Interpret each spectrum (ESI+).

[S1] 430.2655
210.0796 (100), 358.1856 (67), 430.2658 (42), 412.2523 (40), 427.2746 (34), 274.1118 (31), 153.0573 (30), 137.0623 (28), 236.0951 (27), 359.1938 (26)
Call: Not annotated. Retention time: 6.8 min.

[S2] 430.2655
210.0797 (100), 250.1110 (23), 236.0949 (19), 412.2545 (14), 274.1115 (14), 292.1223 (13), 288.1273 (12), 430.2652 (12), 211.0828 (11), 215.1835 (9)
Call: Unknown. Retention time: 6.9 min.

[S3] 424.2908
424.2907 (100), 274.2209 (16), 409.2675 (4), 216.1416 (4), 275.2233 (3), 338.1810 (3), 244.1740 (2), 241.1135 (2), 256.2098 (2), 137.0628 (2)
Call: Candidate ion formulas, none certain: C24H42NO3S+ (score 0.08, explains 72%). Retention time: 6.9 min.

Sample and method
Source given for the study: food metagenome
Instrument: maXis
Preparation in this study: Ethanol extraction of food and beverage samples; C18 reversed-phase UHPLC; Bruker maXis Impact Q-TOF; positive polarity LC-MS/MS with ramped collision energies.
Run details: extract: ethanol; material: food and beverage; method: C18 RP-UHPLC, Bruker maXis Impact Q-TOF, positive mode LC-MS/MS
Title: Global Foodomics dataset 3500
Tags: food
